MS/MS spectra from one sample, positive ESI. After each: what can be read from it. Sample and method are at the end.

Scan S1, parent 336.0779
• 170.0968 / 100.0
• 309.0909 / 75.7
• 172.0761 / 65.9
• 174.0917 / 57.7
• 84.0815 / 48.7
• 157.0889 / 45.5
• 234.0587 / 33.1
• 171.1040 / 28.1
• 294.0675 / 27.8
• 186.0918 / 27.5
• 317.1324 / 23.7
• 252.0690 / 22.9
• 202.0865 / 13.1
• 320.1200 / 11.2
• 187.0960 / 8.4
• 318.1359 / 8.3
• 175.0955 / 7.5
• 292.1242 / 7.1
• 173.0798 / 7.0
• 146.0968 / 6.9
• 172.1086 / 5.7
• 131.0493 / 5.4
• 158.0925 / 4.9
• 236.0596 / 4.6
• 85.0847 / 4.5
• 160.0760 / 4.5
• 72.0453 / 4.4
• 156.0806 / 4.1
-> Precursor loses C2H2O to 294.0675. Low-mass fragments fit 84.0815 C5H10N+. Commonly read as 84.0815 (lysine or pipecolate immonium), though other structures fit. Retention time: 18.7 min.

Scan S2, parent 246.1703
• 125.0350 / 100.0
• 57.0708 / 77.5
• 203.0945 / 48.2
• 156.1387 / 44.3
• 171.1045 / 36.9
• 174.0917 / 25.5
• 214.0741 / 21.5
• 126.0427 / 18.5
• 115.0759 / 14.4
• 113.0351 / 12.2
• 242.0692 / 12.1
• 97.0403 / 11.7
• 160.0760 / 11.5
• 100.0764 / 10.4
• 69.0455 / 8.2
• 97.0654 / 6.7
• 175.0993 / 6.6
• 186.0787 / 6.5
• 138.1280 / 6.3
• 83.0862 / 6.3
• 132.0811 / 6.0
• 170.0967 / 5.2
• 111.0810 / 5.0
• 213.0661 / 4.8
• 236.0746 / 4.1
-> Ion formula C12H24NO4+; adduct and structure open. Some main peaks are unassigned, so the spectrum may be mixed. Retention time: 18.7 min.

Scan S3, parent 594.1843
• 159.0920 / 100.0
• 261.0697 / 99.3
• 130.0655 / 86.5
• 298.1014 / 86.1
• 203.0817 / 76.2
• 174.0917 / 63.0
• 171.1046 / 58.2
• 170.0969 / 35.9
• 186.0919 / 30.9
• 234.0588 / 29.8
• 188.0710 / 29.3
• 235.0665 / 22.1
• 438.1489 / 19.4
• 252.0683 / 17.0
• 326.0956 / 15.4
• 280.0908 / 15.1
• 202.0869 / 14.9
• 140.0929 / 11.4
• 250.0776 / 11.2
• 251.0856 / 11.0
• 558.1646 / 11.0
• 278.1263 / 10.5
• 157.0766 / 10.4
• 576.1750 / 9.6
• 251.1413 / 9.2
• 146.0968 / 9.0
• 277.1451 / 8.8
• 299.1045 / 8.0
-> Precursor loses 2 H2O to 558.1646. Low-mass fragments fit 159.0920 C10H11N2+, 157.0766 C10H9N2+, 146.0968 C10H12N+, 130.0655 C9H8N+. Commonly read as 159.0920 (tryptophan immonium), 130.0655 (indole methylene), though other structures fit. Retention time: 18.7 min.

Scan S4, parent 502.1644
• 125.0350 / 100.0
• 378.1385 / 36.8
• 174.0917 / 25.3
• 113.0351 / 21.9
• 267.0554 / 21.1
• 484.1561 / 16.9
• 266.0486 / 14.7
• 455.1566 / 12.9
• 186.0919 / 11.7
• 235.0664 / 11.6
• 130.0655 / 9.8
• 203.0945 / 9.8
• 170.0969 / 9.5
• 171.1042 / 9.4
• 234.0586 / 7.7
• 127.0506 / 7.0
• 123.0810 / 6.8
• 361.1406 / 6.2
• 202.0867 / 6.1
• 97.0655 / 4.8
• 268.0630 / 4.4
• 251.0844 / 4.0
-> Precursor loses H2O to 484.1561. Tentative formulas, best first: C22H22F2N7O5+ (score 0.60, explains 95%); C24H28N3O7S+ (score 0.40, explains 91%). The first would be C22H21F2N7O5 as [M+H]+. Under C22H22F2N7O5+: peaks explained: 484.1561 C22H20F2N7O4+, 267.0554 C7H9F2N4O5+, 130.0655 C9H8N+, 127.0506 C5H7N2O2+, 125.0350 C5H5N2O2+, 123.0810 C8H11O+, 113.0351 C4H5N2O2+, 97.0655 C6H9O+. Retention time: 18.7 min.

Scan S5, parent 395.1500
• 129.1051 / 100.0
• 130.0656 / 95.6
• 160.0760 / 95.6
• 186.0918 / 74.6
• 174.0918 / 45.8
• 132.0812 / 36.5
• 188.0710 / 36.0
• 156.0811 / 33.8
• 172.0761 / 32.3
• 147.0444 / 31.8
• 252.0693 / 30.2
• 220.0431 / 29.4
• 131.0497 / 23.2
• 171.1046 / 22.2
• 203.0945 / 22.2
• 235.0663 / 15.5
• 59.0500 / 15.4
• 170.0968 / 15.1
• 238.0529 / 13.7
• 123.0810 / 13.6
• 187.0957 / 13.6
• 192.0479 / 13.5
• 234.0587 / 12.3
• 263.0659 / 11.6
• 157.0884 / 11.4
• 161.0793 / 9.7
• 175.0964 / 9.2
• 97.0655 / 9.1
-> Low-mass fragments fit 156.0811 C11H10N+, 132.0812 C9H10N+, 130.0656 C9H8N+, 123.0810 C8H11O+, 97.0655 C6H9O+, 59.0500 C3H7O+. Commonly read as 130.0656 (indole methylene), though other structures fit. Retention time: 18.7 min.

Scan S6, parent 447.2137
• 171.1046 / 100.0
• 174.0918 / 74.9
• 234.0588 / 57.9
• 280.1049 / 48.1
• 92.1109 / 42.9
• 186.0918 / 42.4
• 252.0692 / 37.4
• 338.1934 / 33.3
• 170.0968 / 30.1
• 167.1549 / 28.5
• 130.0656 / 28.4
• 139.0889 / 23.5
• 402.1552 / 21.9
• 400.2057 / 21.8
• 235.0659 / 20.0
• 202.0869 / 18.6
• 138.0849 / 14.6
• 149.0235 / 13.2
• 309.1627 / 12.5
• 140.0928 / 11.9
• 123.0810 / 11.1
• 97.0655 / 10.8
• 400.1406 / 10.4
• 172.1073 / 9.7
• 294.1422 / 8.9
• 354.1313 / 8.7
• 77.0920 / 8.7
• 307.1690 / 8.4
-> Low-mass fragments fit 167.1549 C10H19N2+, 130.0656 C9H8N+, 123.0810 C8H11O+, 97.0655 C6H9O+. Commonly read as 130.0656 (indole methylene), though other structures fit. Retention time: 18.7 min.

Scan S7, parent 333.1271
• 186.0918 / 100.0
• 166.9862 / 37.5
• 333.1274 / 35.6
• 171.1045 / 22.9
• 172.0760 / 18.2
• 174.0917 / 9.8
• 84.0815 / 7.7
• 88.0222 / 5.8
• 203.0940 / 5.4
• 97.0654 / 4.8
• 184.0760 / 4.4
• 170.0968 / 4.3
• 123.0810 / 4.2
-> Likely formula C17H20N2O3S ([M+H]+, ion C17H21N2O3S+). Estimated probability 0.84. Retention time: 18.7 min.
Peaks: m/z 84.0815 C5H10N+ | m/z 88.0222 C3H6NS+ | m/z 97.0654 C6H9O+ | m/z 123.0810 C8H11O+ | m/z 172.0760 C11H10NO+ | m/z 184.0760 C12H10NO+ | m/z 186.0918 C12H12NO+ | m/z 333.1274 C17H21N2O3S+ (precursor)

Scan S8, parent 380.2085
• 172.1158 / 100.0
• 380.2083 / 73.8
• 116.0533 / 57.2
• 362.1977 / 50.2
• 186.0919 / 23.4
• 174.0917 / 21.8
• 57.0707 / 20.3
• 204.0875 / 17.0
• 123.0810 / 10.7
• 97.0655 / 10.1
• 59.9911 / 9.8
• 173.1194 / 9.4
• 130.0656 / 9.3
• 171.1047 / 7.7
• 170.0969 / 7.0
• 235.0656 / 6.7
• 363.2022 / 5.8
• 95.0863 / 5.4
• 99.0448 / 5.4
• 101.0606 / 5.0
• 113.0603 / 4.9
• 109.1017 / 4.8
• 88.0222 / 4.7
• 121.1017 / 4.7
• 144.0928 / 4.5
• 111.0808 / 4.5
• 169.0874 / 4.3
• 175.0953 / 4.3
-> Low-mass fragments fit 130.0656 C9H8N+, 123.0810 C8H11O+, 99.0448 C5H7O2+, 97.0655 C6H9O+, 95.0863 C7H11+, 57.0707 C4H9+. Retention time: 18.7 min.

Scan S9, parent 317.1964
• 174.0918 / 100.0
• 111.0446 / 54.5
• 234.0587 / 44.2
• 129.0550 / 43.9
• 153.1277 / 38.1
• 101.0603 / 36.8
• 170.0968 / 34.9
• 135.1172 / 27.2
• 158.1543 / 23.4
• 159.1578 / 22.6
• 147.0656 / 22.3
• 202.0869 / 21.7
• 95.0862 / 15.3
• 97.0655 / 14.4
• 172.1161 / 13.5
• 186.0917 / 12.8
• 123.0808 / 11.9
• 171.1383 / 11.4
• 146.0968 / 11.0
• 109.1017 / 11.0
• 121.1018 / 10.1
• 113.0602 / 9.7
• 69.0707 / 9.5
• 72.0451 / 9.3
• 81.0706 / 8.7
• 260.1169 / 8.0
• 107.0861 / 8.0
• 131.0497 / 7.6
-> Best ion formula, uncertain: C16H29O6+. The call may need more than this one scan. Estimated probability 0.58. Retention time: 18.7 min.
Peaks: m/z 69.0707 C5H9+ | m/z 81.0706 C6H9+ | m/z 95.0862 C7H11+ | m/z 97.0655 C6H9O+ | m/z 101.0603 C5H9O2+ | m/z 107.0861 C8H11+ | m/z 109.1017 C8H13+ | m/z 111.0446 C6H7O2+ | m/z 113.0602 C6H9O2+ | m/z 121.1018 C9H13+ | m/z 123.0808 C8H11O+ | m/z 129.0550 C6H9O3+ | m/z 131.0497 C9H7O+ | m/z 135.1172 C10H15+ | m/z 147.0656 C6H11O4+ | m/z 153.1277 C10H17O+ | m/z 171.1383 C10H19O2+

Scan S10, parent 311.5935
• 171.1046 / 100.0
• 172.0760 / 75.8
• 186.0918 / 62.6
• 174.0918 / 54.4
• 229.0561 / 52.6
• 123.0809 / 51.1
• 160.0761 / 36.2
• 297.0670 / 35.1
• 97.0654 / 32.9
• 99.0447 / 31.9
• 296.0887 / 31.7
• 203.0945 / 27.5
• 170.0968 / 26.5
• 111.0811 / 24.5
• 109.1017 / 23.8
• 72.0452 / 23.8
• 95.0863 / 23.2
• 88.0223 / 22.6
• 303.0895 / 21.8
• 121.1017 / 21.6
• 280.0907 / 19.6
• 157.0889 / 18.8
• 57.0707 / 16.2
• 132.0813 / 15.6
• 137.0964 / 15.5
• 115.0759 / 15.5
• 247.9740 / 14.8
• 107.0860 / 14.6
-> Low-mass fragments fit 111.0811 C7H11O+, 109.1017 C8H13+, 107.0860 C8H11+, 99.0447 C5H7O2+, 97.0654 C6H9O+, 95.0863 C7H11+, 72.0452 C3H6NO+, 57.0707 C4H9+. Retention time: 18.7 min.

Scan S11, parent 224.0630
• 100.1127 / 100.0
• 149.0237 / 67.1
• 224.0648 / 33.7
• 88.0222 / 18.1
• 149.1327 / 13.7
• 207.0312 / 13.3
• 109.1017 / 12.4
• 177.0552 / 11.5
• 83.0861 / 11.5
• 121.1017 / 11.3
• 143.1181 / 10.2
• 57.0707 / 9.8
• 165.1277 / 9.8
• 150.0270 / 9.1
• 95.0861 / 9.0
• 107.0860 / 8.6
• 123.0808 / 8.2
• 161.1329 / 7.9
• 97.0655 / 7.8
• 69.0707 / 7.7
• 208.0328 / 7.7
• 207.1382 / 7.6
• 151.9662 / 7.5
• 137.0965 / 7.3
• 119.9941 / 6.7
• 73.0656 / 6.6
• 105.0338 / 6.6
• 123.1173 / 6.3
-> Low-mass fragments fit 73.0656 C4H9O+. Retention time: 18.7 min.

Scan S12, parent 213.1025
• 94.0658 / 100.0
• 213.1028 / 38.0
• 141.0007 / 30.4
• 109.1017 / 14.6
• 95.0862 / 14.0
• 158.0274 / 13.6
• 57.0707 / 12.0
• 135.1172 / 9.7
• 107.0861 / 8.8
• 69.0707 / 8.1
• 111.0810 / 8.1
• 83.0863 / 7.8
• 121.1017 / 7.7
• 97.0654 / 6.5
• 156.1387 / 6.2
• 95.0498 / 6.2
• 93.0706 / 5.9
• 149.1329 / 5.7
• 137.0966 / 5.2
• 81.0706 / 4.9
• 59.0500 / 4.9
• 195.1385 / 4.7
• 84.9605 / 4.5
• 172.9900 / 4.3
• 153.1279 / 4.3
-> [M+H]+ of C13H12N2O; best candidate, uncertain: 1,3-Diphenylurea, O=C(Nc1ccccc1)Nc1ccccc1. Likely class: Benzene and substituted derivatives. Estimated probability 0.62. Retention time: 18.7 min.
Peaks: m/z 59.0500 C3H7O+ | m/z 69.0707 C5H9+ | m/z 81.0706 C6H9+ | m/z 93.0706 C7H9+ | m/z 94.0658 C6H8N+ | m/z 95.0498 C6H7O+ | m/z 97.0654 C6H9O+ | m/z 213.1028 C13H13N2O+ (precursor)
Chance of each structure for C13H12N2O [M+H]+: 1,3-Diphenylurea, O=C(Nc1ccccc1)Nc1ccccc1, p=62% | 2-[(E)-(phenylhydrazinylidene)methyl]phenol, Oc1ccccc1C=NNc1ccccc1, p=8% | not listed, p=30%

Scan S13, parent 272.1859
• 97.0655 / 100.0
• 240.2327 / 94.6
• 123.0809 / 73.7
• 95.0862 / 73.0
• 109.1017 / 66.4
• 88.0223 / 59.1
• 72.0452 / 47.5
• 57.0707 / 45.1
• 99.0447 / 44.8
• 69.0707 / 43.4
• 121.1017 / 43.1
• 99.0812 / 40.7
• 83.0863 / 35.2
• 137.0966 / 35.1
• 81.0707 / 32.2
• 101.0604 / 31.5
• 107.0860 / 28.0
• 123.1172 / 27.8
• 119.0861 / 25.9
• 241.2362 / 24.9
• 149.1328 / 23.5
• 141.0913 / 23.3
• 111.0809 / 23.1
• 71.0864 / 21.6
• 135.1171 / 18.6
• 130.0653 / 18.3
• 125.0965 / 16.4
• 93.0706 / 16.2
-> Low-mass fragments fit 149.1328 C11H17+, 137.0966 C9H13O+, 135.1171 C10H15+, 125.0965 C8H13O+, 123.1172 C9H15+, 123.0809 C8H11O+, 121.1017 C9H13+, 111.0809 C7H11O+, 109.1017 C8H13+, 107.0860 C8H11+, 101.0604 C5H9O2+, 99.0812 C6H11O+, 99.0447 C5H7O2+, 97.0655 C6H9O+, 95.0862 C7H11+, 93.0706 C7H9+, 83.0863 C6H11+, 81.0707 C6H9+, 72.0452 C3H6NO+, 71.0864 C5H11+, 69.0707 C5H9+, 57.0707 C4H9+. Retention time: 18.7 min.

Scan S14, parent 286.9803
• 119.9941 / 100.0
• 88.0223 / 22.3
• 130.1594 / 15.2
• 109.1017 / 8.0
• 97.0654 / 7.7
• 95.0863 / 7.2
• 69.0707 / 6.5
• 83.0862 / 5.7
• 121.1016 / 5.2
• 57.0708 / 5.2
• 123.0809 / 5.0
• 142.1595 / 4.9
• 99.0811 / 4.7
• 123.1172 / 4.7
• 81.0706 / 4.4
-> Low-mass fragments fit 83.0862 C6H11+, 69.0707 C5H9+, 57.0708 C4H9+. Retention time: 18.8 min.

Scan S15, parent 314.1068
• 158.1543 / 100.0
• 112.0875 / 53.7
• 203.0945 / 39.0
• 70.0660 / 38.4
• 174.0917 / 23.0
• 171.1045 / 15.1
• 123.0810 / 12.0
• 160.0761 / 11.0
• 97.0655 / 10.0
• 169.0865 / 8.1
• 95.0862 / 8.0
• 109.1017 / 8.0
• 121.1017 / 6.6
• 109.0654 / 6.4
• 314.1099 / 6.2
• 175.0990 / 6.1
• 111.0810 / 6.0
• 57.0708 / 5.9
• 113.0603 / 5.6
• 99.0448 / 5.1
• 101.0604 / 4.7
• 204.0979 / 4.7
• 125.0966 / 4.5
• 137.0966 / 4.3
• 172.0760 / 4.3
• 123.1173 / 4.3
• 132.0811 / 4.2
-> Low-mass fragments fit 123.0810 C8H11O+, 121.1017 C9H13+, 113.0603 C6H9O2+, 112.0875 C5H10N3+, 111.0810 C7H11O+, 109.1017 C8H13+, 109.0654 C7H9O+, 99.0448 C5H7O2+, 97.0655 C6H9O+, 95.0862 C7H11+, 70.0660 C4H8N+, 57.0708 C4H9+. Commonly read as 70.0660 (proline immonium), though other structures fit. Retention time: 18.8 min.

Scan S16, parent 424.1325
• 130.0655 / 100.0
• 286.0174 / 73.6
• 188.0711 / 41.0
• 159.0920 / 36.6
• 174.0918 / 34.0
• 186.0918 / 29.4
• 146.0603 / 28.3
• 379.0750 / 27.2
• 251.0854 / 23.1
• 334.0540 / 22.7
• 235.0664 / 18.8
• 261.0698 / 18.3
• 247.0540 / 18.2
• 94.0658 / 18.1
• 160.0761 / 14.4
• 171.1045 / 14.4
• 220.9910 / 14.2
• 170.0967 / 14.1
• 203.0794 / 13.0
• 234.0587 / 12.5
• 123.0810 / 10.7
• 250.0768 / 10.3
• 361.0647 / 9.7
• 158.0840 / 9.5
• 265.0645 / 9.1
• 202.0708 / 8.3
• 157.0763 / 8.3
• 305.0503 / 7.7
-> Precursor loses C2H7N to 379.0750. Low-mass fragments fit 159.0920 C10H11N2+, 157.0763 C10H9N2+, 130.0655 C9H8N+, 123.0810 C8H11O+, 94.0658 C6H8N+. Commonly read as 159.0920 (tryptophan immonium), 130.0655 (indole methylene), though other structures fit. Tentative formulas, best first: C22H22N3O4S+ (score 0.13, explains 96%). Retention time: 18.8 min.

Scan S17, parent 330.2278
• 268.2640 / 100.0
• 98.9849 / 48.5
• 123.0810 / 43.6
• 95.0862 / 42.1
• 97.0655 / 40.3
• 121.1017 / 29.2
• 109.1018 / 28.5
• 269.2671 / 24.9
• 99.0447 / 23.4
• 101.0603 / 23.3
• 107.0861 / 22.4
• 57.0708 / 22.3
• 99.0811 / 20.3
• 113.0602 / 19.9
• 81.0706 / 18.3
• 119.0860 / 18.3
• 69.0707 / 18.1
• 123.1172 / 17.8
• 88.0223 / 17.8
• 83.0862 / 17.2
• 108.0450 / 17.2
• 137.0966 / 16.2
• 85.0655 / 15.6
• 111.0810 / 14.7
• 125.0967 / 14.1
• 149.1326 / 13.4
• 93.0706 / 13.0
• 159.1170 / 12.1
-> Likely formula C17H28O5 ([M+NH4]+, ion C17H32NO5+). Estimated probability 0.72. Retention time: 18.8 min.
Peaks: m/z 57.0708 C4H9+ | m/z 69.0707 C5H9+ | m/z 81.0706 C6H9+ | m/z 83.0862 C6H11+ | m/z 85.0655 C5H9O+ | m/z 93.0706 C7H9+ | m/z 95.0862 C7H11+ | m/z 97.0655 C6H9O+ | m/z 99.0447 C5H7O2+ | m/z 99.0811 C6H11O+ | m/z 101.0603 C5H9O2+ | m/z 107.0861 C8H11+ | m/z 109.1018 C8H13+ | m/z 111.0810 C7H11O+ | m/z 113.0602 C6H9O2+ | m/z 119.0860 C9H11+ | m/z 121.1017 C9H13+ | m/z 123.0810 C8H11O+ | m/z 123.1172 C9H15+ | m/z 125.0967 C8H13O+ | m/z 137.0966 C9H13O+ | m/z 149.1326 C11H17+ | m/z 159.1170 C12H15+

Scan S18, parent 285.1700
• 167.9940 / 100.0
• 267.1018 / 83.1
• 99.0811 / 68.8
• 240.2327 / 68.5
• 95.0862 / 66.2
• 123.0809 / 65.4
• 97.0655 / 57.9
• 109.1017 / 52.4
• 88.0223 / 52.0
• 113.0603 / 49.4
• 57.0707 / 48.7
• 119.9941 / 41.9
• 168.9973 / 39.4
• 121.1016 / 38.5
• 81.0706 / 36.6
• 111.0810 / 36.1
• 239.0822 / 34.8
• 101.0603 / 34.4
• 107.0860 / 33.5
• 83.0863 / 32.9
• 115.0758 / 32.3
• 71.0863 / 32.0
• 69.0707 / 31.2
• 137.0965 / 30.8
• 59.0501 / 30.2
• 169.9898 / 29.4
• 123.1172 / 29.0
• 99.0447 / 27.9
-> Best ion formula, uncertain: C15H25O5+. Estimated probability 0.78. Retention time: 18.8 min.
Peaks: m/z 57.0707 C4H9+ | m/z 59.0501 C3H7O+ | m/z 69.0707 C5H9+ | m/z 71.0863 C5H11+ | m/z 81.0706 C6H9+ | m/z 83.0863 C6H11+ | m/z 95.0862 C7H11+ | m/z 97.0655 C6H9O+ | m/z 99.0447 C5H7O2+ | m/z 99.0811 C6H11O+ | m/z 101.0603 C5H9O2+ | m/z 107.0860 C8H11+ | m/z 109.1017 C8H13+ | m/z 111.0810 C7H11O+ | m/z 113.0603 C6H9O2+ | m/z 115.0758 C6H11O2+ | m/z 121.1016 C9H13+ | m/z 123.0809 C8H11O+ | m/z 123.1172 C9H15+ | m/z 137.0965 C9H13O+

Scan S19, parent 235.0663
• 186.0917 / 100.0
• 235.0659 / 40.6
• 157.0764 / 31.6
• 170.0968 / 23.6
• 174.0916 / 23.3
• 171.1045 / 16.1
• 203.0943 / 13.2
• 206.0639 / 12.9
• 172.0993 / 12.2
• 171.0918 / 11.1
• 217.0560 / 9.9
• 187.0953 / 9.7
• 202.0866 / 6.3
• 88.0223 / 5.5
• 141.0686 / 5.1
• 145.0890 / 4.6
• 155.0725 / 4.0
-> Reads as calcium adduct ion (CaC6H17N3O2S+). Estimated probability 0.57. Retention time: 18.8 min.

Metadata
Source given for the study: environmental samples
Sample: material: fracking fluid; method: amino acid targeted analysis
Project: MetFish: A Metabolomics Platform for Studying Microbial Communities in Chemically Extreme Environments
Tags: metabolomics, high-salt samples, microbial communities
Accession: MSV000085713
